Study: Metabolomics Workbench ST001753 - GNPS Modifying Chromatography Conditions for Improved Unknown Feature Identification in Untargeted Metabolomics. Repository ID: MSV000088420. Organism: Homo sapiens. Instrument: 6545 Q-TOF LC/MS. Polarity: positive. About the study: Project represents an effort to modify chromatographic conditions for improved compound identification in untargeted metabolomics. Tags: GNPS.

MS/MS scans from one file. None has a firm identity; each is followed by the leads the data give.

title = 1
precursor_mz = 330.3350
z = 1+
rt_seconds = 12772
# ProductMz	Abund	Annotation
57.070	103	C4H9+
71.086	84	C5H11+
75.045	90	C3H7O2+
88.074	100	C4H10NO+
166.095	57
183.139	48
285.180	51
302.170	46
312.325	80	C20H42NO+ (H2O lost)
330.335	999	C20H44NO2+ (precursor)
Annotation: Best ion formula, uncertain: C20H44NO2+.
Possible structures for C20H40O2 [M+NH4]+ (probability): eicosanoate, CCCCCCCCCCCCCCCCCCCC(=O)O 0.28 | phytanate, CC(C)CCCC(C)CCCC(C)CCCC(C)CC(=O)O 0.06 | Methyl nonadecanoate, CCCCCCCCCCCCCCCCCCC(=O)OC 0.04 | something else 0.62

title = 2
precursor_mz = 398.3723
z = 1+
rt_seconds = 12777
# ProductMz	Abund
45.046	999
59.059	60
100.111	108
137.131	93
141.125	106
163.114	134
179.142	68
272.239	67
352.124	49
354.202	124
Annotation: Low-mass fragments fit 100.111 C6H14N+, 59.059 C2H7N2+. Candidate ion formulas, none certain: C23H48N3O2+ (score 0.30, explains 68%).

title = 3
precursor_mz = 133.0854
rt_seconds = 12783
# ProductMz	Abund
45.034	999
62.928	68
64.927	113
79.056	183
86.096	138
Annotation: Low-mass fragments fit 45.034 C2H5O+.

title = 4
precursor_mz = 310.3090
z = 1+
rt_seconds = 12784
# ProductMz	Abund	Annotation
43.055	279	C3H7+
57.070	415	C4H9+
69.070	628	C5H9+
83.086	525	C6H11+
93.069	320	C7H9+
97.100	999	C7H13+
100.076	273	C5H10NO+
109.100	648	C8H13+
111.116	395	C8H15+
251.236	291	C17H31O+ (C3H9N lost)
Annotation: A weak lead: FA 20:1 amide, C20H39NO, [M+H]+.

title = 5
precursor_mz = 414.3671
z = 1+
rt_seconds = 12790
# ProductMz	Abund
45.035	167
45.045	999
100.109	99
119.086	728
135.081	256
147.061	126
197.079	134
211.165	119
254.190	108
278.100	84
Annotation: Low-mass fragments fit 119.086 C9H11+, 45.035 C2H5O+. Candidate ion formulas, none certain: C23H48N3O3+ (score 0.24, explains 68%).

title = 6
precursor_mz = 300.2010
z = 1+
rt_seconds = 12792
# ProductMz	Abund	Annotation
45.034	999	C2H5O+
72.044	97
73.064	98	C4H9O+
85.098	62
89.059	568	C4H9O2+
123.078	110
133.086	331	C6H13O3+
196.144	124
210.181	236
282.261	57
Annotation: Likely Hexaethylene glycol, OCCOCCOCCOCCOCCOCCO (C12H26O7, [M+NH4]+).
Possible structures for C12H26O7 [M+NH4]+ (probability): Hexaethylene glycol, OCCOCCOCCOCCOCCOCCO 0.87 | something else 0.13

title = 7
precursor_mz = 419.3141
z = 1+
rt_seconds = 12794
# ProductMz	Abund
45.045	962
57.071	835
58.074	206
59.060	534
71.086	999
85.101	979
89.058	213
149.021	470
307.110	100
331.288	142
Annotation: Low-mass fragments fit 85.101 C6H13+, 71.086 C5H11+, 59.060 C2H7N2+, 57.071 C4H9+.

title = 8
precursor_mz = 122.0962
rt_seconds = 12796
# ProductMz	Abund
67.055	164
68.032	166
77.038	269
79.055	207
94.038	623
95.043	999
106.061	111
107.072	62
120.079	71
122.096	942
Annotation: The ion is C8H12N+.
